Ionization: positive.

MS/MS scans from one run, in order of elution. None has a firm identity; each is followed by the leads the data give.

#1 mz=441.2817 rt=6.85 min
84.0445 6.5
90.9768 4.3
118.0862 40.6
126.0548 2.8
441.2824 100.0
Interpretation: The ion is C22H42NaO7+. This ion alone may not settle the call.

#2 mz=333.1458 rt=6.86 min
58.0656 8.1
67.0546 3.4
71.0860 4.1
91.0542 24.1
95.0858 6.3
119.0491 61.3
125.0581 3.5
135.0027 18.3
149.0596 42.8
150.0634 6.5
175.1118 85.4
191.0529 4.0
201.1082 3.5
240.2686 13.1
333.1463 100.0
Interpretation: Fragments with one fitting formula: 95.0858 C7H11+, 91.0542 C7H7+, 58.0656 C3H8N+. No formula scored well. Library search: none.

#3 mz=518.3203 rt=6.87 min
86.0962 13.8 C5H12N+
104.1070 100.0 C5H14NO+
146.9822 15.4 C2H5NaO4P+
300.9268 6.5
459.2469 50.5 C21H41NaO7P+ loss of C3H9N
477.2294 34.2
518.3210 32.2 C24H50NNaO7P+ precursor
Interpretation: Probably LPC 16:0, C24H50NO7P, as [M+Na]+. Estimated probability 0.71.

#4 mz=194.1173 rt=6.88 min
58.0656 18.3 C3H8N+
107.0490 2.4 C7H7O+ loss of C4H9NO
135.0440 53.3 C8H7O2+ loss of C3H9N
194.1175 100.0 C11H16NO2+ precursor
Interpretation: Tentatively (4-carboxyphenyl)methyl-trimethylazanium, C[N+](C)(C)Cc1ccc(C(=O)O)cc1 (C11H16NO2, [M]+). Estimated probability 0.58.
Chance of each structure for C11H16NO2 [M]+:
(4-carboxyphenyl)methyl-trimethylazanium, C[N+](C)(C)Cc1ccc(C(=O)O)cc1 58%
(3-carboxyphenyl)methyl-trimethylazanium, C[N+](C)(C)Cc1cccc(C(=O)O)c1 6%
something else 36%

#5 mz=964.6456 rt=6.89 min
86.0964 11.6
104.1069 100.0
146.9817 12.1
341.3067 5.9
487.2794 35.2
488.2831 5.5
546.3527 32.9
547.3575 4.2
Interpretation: Best ion formula, uncertain: C46H97N2O14P2+. What was isolated is the M+1 isotope of that ion. Estimated probability 0.81.

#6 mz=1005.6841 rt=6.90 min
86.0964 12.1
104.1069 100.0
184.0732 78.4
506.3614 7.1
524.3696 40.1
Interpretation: Fragments with one fitting formula: 104.1069 C5H14NO+, 86.0964 C5H12N+. No formula scored well. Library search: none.

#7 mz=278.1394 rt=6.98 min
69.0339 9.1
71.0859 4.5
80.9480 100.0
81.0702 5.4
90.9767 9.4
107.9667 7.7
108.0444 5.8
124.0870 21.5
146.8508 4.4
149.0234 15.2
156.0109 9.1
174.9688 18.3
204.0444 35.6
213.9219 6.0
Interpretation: Fragments with one fitting formula: 124.0870 C6H10N3+, 108.0444 C6H6NO+, 81.0702 C6H9+, 69.0339 C4H5O+. No formula scored well. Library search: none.

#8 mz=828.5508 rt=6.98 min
57.0704 10.6 C4H9+
67.0545 6.5 C5H7+
71.0733 7.1
86.0965 71.4 C5H12N+
91.0545 8.7 C7H7+
95.0856 8.8 C7H11+
109.1015 7.0 C8H13+
146.9817 100.0 C2H5NaO4P+
184.0733 13.2
645.4857 29.2
646.4899 4.2
769.4745 8.0
Interpretation: Likely formula C46H80NO8P ([M+Na]+, ion C46H80NNaO8P+). Estimated probability 0.82.
